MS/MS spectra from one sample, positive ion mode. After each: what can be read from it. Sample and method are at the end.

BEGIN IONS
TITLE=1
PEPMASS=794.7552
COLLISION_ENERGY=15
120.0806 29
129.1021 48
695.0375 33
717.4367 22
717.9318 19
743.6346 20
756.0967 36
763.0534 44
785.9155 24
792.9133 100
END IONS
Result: Formula: undetermined. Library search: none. The spectrum may be mixed. RT = 464 s

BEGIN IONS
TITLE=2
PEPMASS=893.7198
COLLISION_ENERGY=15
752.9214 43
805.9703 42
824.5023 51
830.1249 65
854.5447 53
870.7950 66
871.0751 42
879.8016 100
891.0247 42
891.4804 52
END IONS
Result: Reads as multiply charged ion. Another ion of the same compound would help confirm this. (p = 0.90) The spectrum may be mixed. RT = 450 s

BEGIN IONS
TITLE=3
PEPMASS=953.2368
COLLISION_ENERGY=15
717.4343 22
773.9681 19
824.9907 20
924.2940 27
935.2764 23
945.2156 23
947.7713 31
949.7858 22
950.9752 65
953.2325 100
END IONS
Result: Reads as multiply charged ion. Another ion of the same compound would help confirm this. (p = 0.90) The spectrum may be mixed. RT = 463 s

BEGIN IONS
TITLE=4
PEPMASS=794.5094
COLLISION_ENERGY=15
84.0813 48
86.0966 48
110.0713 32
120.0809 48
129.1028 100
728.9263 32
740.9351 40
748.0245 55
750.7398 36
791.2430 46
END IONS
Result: Formula: undetermined. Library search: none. The spectrum may be mixed. RT = 476 s

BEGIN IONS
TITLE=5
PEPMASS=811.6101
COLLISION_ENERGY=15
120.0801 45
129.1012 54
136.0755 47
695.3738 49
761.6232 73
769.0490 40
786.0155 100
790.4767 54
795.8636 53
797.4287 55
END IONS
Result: Formula: undetermined. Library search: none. The spectrum may be mixed. RT = 473 s

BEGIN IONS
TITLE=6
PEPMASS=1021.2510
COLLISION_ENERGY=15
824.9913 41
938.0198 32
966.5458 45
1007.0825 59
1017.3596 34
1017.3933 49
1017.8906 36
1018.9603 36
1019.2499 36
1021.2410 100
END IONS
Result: Reads as multiply charged ion. Another ion of the same compound would help confirm this. (p = 0.90) The spectrum may be mixed. RT = 450 s

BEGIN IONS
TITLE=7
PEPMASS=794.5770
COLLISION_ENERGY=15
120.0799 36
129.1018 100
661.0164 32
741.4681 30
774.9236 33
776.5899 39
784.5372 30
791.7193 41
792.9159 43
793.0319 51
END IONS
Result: Formula: undetermined. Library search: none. The spectrum may be mixed. RT = 467 s

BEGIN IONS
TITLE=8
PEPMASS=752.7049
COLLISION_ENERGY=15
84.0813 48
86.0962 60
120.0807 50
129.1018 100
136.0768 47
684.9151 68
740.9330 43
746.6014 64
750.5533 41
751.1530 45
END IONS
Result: Formula: undetermined. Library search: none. The spectrum may be mixed. RT = 471 s

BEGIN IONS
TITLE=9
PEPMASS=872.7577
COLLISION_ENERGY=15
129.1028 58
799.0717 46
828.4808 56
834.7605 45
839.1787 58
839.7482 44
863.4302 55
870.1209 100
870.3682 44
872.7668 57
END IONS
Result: Formula: undetermined. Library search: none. The spectrum may be mixed. RT = 473 s

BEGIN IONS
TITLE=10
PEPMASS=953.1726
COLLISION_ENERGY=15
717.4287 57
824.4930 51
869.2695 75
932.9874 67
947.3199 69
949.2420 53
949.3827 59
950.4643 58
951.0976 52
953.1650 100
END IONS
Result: Reads as multiply charged ion. Another ion of the same compound would help confirm this. (p = 0.90) The spectrum may be mixed. RT = 457 s

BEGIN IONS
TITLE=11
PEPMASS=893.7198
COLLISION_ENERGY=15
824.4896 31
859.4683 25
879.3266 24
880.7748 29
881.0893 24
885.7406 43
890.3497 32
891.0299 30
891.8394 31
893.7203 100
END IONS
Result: Reads as multiply charged ion. Another ion of the same compound would help confirm this. (p = 0.90) The spectrum may be mixed. RT = 451 s

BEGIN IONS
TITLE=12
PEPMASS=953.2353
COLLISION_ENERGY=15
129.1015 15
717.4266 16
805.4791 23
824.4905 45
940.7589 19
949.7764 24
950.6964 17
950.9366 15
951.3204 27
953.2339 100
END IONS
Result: Reads as multiply charged ion. Another ion of the same compound would help confirm this. (p = 0.90) The spectrum may be mixed. RT = 452 s

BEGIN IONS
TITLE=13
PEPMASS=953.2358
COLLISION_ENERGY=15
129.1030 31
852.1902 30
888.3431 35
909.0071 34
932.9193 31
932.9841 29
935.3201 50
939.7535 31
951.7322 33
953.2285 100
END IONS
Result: Reads as multiply charged ion. Another ion of the same compound would help confirm this. (p = 0.90) The spectrum may be mixed. RT = 466 s

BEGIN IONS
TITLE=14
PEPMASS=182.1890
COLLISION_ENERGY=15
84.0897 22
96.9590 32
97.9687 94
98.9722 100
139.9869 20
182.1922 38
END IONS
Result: Composition C12H24N+; not identified further. This scan alone may not settle the call. Much of the strong signal is not assigned to this ion. RT = 441 s

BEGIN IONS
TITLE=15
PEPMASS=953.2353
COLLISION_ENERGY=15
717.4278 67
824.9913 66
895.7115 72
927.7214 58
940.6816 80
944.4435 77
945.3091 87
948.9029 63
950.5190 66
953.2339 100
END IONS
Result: Reads as multiply charged ion. Another ion of the same compound would help confirm this. (p = 0.90) The spectrum may be mixed. RT = 451 s

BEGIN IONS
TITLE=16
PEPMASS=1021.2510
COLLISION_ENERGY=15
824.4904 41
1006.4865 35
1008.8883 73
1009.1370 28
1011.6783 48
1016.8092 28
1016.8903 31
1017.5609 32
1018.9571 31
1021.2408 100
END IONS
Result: Reads as multiply charged ion. Another ion of the same compound would help confirm this. (p = 0.90) The spectrum may be mixed. RT = 451 s

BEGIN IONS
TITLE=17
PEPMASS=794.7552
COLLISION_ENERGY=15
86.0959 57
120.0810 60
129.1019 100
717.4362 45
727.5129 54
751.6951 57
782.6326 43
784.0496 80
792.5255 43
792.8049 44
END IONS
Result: Formula: undetermined. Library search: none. The spectrum may be mixed. RT = 463 s

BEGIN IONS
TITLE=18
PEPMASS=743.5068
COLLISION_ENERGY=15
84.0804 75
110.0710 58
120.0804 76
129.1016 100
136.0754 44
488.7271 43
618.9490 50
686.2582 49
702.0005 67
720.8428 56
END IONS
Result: Formula: undetermined. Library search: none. The spectrum may be mixed. RT = 471 s

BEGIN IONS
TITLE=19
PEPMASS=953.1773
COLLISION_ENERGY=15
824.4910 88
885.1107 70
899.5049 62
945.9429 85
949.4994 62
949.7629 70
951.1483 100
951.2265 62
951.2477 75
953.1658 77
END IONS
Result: Reads as multiply charged ion. Another ion of the same compound would help confirm this. (p = 0.90) The spectrum may be mixed. RT = 458 s

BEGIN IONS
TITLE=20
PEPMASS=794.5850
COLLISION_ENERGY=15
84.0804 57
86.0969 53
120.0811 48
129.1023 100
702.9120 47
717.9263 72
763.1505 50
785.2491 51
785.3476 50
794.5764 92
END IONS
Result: Reads as multiply charged ion. Another ion of the same compound would help confirm this. (p = 0.90) The spectrum may be mixed. RT = 457 s

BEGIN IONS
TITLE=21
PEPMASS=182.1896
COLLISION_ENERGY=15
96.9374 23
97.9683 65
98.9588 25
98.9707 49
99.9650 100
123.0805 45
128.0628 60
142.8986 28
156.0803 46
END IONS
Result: Tentative composition C12H24N+. Much of the strong signal is not assigned to this ion. RT = 443 s

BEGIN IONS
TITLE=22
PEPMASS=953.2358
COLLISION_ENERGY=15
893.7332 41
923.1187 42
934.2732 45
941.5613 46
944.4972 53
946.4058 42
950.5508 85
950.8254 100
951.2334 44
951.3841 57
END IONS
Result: Reads as multiply charged ion. Another ion of the same compound would help confirm this. (p = 0.90) The spectrum may be mixed. RT = 465 s

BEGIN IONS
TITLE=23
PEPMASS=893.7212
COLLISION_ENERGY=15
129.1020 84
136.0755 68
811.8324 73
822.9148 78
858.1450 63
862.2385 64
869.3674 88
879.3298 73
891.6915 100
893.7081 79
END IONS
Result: Reads as multiply charged ion. Another ion of the same compound would help confirm this. (p = 0.90) The spectrum may be mixed. RT = 471 s

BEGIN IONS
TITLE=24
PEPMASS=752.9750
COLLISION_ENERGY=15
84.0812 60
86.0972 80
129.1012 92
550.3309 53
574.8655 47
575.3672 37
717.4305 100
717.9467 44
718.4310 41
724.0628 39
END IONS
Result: Formula: undetermined. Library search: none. The spectrum may be mixed. RT = 453 s

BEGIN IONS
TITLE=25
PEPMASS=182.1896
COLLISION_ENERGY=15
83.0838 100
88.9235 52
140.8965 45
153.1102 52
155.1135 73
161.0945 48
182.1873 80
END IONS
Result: Tentative composition C12H24N+. Much of the strong signal is not assigned to this ion. RT = 444 s

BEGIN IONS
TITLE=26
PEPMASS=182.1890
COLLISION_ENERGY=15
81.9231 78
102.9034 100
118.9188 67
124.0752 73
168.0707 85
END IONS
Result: Composition C12H24N+; not identified further. This scan alone may not settle the call. Much of the strong signal is not assigned to this ion. RT = 441 s

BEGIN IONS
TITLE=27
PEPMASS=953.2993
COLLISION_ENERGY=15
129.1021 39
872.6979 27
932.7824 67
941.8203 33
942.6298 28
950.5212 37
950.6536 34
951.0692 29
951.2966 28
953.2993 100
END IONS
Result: Reads as multiply charged ion. Another ion of the same compound would help confirm this. (p = 0.90) The spectrum may be mixed. RT = 453 s

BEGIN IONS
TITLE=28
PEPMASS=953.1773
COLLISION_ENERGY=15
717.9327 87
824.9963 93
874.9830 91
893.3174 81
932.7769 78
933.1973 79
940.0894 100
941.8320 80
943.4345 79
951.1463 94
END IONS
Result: Reads as multiply charged ion. Another ion of the same compound would help confirm this. (p = 0.90) The spectrum may be mixed. RT = 459 s

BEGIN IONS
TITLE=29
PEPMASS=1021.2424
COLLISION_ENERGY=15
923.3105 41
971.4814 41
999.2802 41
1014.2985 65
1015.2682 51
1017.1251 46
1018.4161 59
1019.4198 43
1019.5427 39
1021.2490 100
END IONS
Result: Reads as multiply charged ion. Another ion of the same compound would help confirm this. (p = 0.90) The spectrum may be mixed. RT = 461 s

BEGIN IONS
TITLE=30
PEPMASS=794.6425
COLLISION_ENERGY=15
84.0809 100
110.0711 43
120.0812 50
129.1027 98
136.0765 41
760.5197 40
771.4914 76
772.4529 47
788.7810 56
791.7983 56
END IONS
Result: Formula: undetermined. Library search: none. The spectrum may be mixed. RT = 473 s

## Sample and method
Mass spectrometer: Waters SYNAPT G2-S
